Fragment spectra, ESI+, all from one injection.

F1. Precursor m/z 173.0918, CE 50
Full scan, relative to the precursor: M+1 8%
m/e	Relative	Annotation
70.0650	100	C4H8N+ (C3H5NO3 lost)
173.0919	4	C7H13N2O3+ precursor
Result: Likely formula C7H12N2O3 ([M+H]+, ion C7H13N2O3+). Class: Carboxylic acids and derivatives. RT 572 s.
Chance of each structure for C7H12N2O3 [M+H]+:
  H-pro-gly-oh, O=C(O)CNC(=O)C1CCCN1: 0.24
  Glycyl-L-proline, NCC(=O)N1CCCC1C(=O)O: 0.16
  other: 0.60

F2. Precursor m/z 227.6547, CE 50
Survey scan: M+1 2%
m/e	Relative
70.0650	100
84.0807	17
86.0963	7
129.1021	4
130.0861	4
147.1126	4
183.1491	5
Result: Unassigned. RT 572 s.

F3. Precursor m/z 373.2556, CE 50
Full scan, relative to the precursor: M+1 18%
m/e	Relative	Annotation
60.0554	10
70.0650	100	C4H8N+
71.0491	8	C4H7O+
72.0806	18	C4H10N+
84.0807	3
88.0760	4	C4H10NO+
98.0600	4
112.0869	21	C5H10N3+
124.1118	2
140.0819	3
157.1089	6	C6H13N4O+
169.1341	8	C9H17N2O+
175.1190	4
196.1442	2
197.1289	2
211.1553	20	C10H19N4O+ (C6H14N2O3 lost)
228.1828	2
257.1611	6	C11H21N4O3+ (C5H12N2O lost)
274.1864	12	C11H24N5O3+ (C5H9NO lost)
356.2306	6
373.2551	16	C16H33N6O4+ precursor
Result: Tentatively Arg-Val-Val, CC(C)C(NC(=O)C(NC(=O)C(N)CCCN=C(N)N)C(C)C)C(=O)O or a related isomer (C16H32N6O4, [M+H]+). RT 572 s.
Chance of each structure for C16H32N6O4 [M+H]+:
  Arg-Val-Val, CC(C)C(NC(=O)C(NC(=O)C(N)CCCN=C(N)N)C(C)C)C(=O)O: 0.50
  other: 0.50

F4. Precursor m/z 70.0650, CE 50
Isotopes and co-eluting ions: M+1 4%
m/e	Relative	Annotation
41.0385	1	C3H5+ (CH3N lost)
43.0541	1	C3H7+ (HCN lost)
68.0495	1
70.0650	100	C4H8N+ precursor
Result: The ion is C4H8N+. RT 573 s.

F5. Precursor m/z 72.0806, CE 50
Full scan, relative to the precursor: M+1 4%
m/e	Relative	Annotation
55.0542	100	C4H7+ (NH3 lost)
57.0573	15
72.0807	96	C4H10N+ precursor
Result: The ion is C4H10N+. RT 573 s.

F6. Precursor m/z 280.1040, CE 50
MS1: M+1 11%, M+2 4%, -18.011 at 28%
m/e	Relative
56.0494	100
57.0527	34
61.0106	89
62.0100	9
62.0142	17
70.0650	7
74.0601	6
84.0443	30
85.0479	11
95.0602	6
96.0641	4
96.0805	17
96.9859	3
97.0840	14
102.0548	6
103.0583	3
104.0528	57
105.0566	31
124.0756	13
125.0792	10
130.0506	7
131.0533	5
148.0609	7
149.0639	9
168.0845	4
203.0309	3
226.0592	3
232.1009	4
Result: Likely formula C10H18N2O5S ([M+H]+, ion C10H19N2O5S+). Class: Carboxylic acids and derivatives. What was isolated is the M+1 isotope of that ion. RT 573 s.

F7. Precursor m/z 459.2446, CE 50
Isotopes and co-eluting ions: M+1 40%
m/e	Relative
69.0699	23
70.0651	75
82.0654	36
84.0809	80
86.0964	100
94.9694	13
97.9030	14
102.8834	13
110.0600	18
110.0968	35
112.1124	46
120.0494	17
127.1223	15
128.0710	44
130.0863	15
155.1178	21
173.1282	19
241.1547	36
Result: Small ions: 173.1282 C8H17N2O2+, 155.1178 C8H15N2O+, 130.0863 C6H12NO2+, 112.1124 C7H14N+, 110.0968 C7H12N+, 110.0600 C6H8NO+, 86.0964 C5H12N+, 84.0809 C5H10N+, 82.0654 C5H8N+, 70.0651 C4H8N+, 69.0699 C5H9+. Commonly read as 86.0964 (leucine or isoleucine immonium), 84.0809 (lysine or pipecolate immonium), 70.0651 (proline immonium), though other structures fit. Ranked ion formulas (unconfirmed): C20H35N4O8+, score 0.47. RT 573 s.

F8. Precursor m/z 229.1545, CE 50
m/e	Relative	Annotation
55.0542	7	C4H7+ (C7H14N2O3 lost)
56.0494	4	C3H6N+ (C8H15NO3 lost)
70.0650	100	C4H8N+ (C7H13NO3 lost)
72.0807	75	C4H10N+ (C7H11NO3 lost)
84.0443	68	C4H6NO+ (C7H15NO2 lost)
118.0861	17	C5H12NO2+ (C6H9NO lost)
137.1073	14	C8H13N2+ (C3H8O3 lost)
138.0911	4
183.1127	29	C9H15N2O2+ (C2H6O lost)
229.1546	3	C11H21N2O3+ precursor
Result: Likely formula C11H20N2O3 ([M+H]+, ion C11H21N2O3+). Class: Carboxylic acids and derivatives. The spectrum may be mixed. RT 574 s.

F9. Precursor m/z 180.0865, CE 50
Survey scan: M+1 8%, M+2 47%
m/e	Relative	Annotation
42.0337	30	C2H4N+ (C4H10O5 lost)
56.0496	6	C3H6N+ (C3H8O5 lost)
57.0334	50	C3H5O+ (C3H9NO4 lost)
59.9122	5
60.0443	49	C2H6NO+ (C4H8O4 lost)
68.0495	15	C4H6N+ (C2H8O5 lost)
76.0392	42	C2H6NO2+ (C4H8O3 lost)
86.0593	5	C4H8NO+ (C2H6O4 lost)
88.0392	100	C3H6NO2+ (C3H8O3 lost)
90.8668	5
114.0553	15	C5H8NO2+ (CH6O3 lost)
133.1471	5
134.0811	15	C5H12NO3+ (CH2O2 lost)
180.0865	11	C6H14NO5+ precursor
Result: Likely Tricine, O=C(O)CNC(CO)(CO)CO (C6H13NO5, [M+H]+). RT 574 s.
Chance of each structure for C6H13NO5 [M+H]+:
  Tricine, O=C(O)CNC(CO)(CO)CO: 0.75
  2-amino-3-(2,3-dihydroxypropoxy)propanoic acid, NC(COCC(O)CO)C(=O)O: 0.05
  other: 0.20

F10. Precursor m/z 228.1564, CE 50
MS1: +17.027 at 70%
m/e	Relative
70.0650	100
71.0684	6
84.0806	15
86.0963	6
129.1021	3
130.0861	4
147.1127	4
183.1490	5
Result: Small ions: 86.0963 C5H12N+. RT 575 s.

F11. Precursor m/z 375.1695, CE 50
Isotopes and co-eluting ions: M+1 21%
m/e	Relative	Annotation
70.0651	25	C4H8N+
84.0808	31	C5H10N+
89.1064	10	C4H13N2+
98.1085	11
139.0867	100	C7H11N2O+
167.0816	31	C8H11N2O2+
209.0916	49	C10H13N2O3+ (C5H14N2O2S lost)
226.1183	23	C10H16N3O3+ (C5H11NO2S lost)
Result: Likely formula C15H26N4O5S ([M+H]+, ion C15H27N4O5S+). RT 575 s.

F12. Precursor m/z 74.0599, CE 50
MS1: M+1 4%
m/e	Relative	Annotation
44.0494	2
56.0494	90	C3H6N+ (H2O lost)
57.0334	47	C3H5O+ (NH3 lost)
74.0600	100	C3H8NO+ precursor
Result: Likely formula C3H7NO ([M+H]+, ion C3H8NO+). RT 576 s.
Chance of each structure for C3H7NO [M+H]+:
  Aminoacetone, CC(=O)CN: 0.22
  Propanamide, CCC(N)=O: 0.09
  2-aminoprop-2-en-1-ol, C=C(N)CO: 0.03
  other: 0.66

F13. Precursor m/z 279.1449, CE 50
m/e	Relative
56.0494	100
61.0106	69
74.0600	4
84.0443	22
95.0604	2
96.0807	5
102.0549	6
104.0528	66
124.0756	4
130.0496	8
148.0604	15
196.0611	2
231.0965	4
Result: Small ions: 130.0496 C5H8NO3+, 102.0549 C4H8NO2+, 96.0807 C6H10N+, 84.0443 C4H6NO+, 56.0494 C3H6N+. Commonly read as 84.0443 (glutamate or glutamine fragment), though other structures fit. The spectrum may be mixed. RT 576 s.

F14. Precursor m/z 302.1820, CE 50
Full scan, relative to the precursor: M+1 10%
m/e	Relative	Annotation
55.0542	3
56.0494	34	C3H6N+
60.0556	18
70.0650	100	C4H8N+
71.0492	7	C4H7O+
72.0807	12	C4H10N+
74.0602	3
82.0652	9	C5H8N+
83.0601	4
84.0445	12	C4H6NO+
84.0809	5	C5H10N+
95.0983	3
96.0809	5	C6H10N+
98.0964	9	C6H12N+
100.0760	9	C5H10NO+
101.0710	11	C4H9N2O+
112.0867	16	C5H10N3+ (C7H14N2O4 lost)
113.0712	5	C5H9N2O+ (C7H15N3O3 lost)
114.1026	6	C5H12N3+ (C7H12N2O4 lost)
115.0868	6	C5H11N2O+ (C7H13N3O3 lost)
116.0706	16	C5H10NO2+ (C7H14N4O2 lost)
130.0976	9	C5H12N3O+ (C7H12N2O3 lost)
141.1024	11	C7H13N2O+ (C5H11N3O3 lost)
142.0862	6	C7H12NO2+ (C5H12N4O2 lost)
153.1019	4	C8H13N2O+ (C4H11N3O3 lost)
158.0921	37	C6H12N3O2+ (C6H12N2O2 lost)
175.1189	40	C6H15N4O2+ (C6H9NO2 lost)
198.1234	4	C9H16N3O2+ (C3H8N2O2 lost)
199.1081	10	C9H15N2O3+ (C3H9N3O lost)
201.0988	4
241.1297	8	C10H17N4O3+ (C2H7NO lost)
258.1558	44	C10H20N5O3+ (C2H4O lost)
302.1834	9	C12H24N5O4+ precursor
Result: Likely formula C12H23N5O4 ([M+H]+, ion C12H24N5O4+). Class: Carboxylic acids and derivatives. RT 576 s.

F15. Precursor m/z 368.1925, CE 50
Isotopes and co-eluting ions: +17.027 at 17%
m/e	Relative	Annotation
70.0650	100	C4H8N+
84.0810	14	C5H10N+
86.0964	21	C5H12N+
112.0865	16	C5H10N3+
126.0550	14	C6H8NO2+
150.0927	16
166.0868	23	C9H12NO2+
201.0987	16	C7H13N4O3+ (C9H13NO2 lost)
270.1566	27	C11H20N5O3+ (C5H6O2 lost)
309.3395	12
Result: Likely formula C16H25N5O5 ([M+H]+, ion C16H26N5O5+). A better scan would help confirm this. RT 576 s.

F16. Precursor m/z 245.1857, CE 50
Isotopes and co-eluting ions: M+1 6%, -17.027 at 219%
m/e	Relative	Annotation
58.0651	4	C3H8N+ (C9H17NO3 lost)
59.0680	2
69.0698	7	C5H9+ (C7H16N2O3 lost)
70.0650	85	C4H8N+ (C8H17NO3 lost)
71.0683	33
84.0807	7	C5H10N+ (C7H15NO3 lost)
85.0842	6
86.0963	100	C5H12N+ (C7H13NO3 lost)
110.0965	3
112.1129	3
120.0814	3
125.0708	2
132.1014	3
141.1015	3
142.1063	2
181.0975	4
Result: Tentatively H-Leu-Ile-OH, CCC(C)C(NC(=O)C(N)CC(C)C)C(=O)O or a related isomer (C12H24N2O3, [M+H]+). RT 577 s.

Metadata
Source: Escherichia coli
MS platform: Thermo Orbitrap Exploris 240
Strain: clinical isolate
Material: culture supernatant
Time: 4 h
Dose: 4x MIC
Study: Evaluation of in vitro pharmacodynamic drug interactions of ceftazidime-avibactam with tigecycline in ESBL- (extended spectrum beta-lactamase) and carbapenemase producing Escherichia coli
